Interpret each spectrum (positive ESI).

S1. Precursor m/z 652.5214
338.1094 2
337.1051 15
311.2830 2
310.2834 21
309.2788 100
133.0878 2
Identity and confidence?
Candidate ion formulas, none certain: C38H70NO7+ (score 0.11, explains 100%). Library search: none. Retention 12.7 min.

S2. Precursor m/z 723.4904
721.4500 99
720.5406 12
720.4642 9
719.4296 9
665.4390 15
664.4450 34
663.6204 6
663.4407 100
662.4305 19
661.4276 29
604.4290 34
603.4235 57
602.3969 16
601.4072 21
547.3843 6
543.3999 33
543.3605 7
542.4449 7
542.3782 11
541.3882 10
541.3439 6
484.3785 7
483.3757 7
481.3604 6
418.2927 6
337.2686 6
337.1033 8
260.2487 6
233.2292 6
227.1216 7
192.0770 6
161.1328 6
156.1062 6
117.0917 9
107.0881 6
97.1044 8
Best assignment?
Tentative composition C39H73NaO8P+. This ion alone may not settle the call. Retention 12.1 min.

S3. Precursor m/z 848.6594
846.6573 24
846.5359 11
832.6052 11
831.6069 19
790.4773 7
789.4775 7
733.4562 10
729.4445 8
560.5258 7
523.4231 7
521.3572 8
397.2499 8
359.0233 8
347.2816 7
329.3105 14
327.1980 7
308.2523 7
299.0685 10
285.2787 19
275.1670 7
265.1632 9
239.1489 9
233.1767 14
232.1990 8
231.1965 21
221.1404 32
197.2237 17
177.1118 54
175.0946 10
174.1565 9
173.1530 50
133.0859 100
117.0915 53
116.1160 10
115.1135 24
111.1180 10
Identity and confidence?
Small ions: 115.1135 C7H15O+, 111.1180 C8H15+. Formula: undetermined. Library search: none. Retention 12.5 min.

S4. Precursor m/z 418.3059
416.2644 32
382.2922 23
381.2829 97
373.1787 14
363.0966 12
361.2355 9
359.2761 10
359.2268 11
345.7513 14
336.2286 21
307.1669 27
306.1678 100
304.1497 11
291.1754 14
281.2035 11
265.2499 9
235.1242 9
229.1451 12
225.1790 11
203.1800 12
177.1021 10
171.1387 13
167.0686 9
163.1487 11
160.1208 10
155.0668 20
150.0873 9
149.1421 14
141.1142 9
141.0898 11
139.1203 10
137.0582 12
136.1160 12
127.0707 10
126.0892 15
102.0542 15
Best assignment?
Small ions: 163.1487 C12H19+, 102.0542 C4H8NO2+. Formula: undetermined. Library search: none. Retention 12.0 min.

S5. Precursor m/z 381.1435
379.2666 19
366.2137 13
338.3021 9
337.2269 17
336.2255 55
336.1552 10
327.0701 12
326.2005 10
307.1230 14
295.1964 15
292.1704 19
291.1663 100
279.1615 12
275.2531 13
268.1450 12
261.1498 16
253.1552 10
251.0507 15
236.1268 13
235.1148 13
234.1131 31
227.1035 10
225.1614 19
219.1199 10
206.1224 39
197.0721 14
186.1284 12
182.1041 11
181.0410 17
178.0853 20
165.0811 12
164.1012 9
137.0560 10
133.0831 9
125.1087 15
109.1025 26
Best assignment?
Small ions: 125.1087 C7H13N2+, 109.1025 C8H13+. Formula: undetermined. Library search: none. Retention 12.5 min.

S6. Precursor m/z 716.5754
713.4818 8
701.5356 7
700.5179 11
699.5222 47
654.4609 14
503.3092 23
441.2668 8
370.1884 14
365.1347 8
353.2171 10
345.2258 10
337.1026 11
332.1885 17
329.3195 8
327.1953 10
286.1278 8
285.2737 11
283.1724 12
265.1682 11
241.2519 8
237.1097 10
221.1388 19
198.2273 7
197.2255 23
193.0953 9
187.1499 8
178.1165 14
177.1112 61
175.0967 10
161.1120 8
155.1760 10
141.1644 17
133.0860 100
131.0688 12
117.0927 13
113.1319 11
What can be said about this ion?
Small ions: 141.1644 C10H21+, 117.0927 C6H13O2+, 113.1319 C8H17+. Candidate ion formulas, none certain: C40H78NO9+ (score 0.11, explains 84%). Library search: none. Retention 12.5 min.

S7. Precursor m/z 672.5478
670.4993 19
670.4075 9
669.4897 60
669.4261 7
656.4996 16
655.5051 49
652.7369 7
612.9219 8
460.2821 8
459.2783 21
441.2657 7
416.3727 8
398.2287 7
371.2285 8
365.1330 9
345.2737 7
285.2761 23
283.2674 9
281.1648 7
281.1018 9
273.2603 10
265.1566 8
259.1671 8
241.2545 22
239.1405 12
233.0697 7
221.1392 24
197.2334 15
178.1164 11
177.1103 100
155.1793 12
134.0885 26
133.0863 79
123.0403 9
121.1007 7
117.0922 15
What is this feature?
Small ions: 155.1793 C11H23+. Formula: undetermined. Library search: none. Retention 12.5 min.

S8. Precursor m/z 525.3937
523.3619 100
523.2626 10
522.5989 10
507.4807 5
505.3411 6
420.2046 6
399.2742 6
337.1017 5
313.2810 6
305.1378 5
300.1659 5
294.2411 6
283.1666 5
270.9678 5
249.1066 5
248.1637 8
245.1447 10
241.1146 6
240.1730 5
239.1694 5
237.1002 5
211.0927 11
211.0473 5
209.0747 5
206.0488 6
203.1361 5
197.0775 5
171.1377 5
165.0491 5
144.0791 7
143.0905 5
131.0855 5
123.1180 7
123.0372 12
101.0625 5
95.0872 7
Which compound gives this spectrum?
Small ions: 123.1180 C9H15+, 95.0872 C7H11+. Formula: undetermined. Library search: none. Retention 12.7 min.

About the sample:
Species named by the depositors: Colostethus panamansis
Acquired on: maXis
Sample metadata: setting: ventral skin; medium: R2A broth; extract: ethyl acetate
Dataset: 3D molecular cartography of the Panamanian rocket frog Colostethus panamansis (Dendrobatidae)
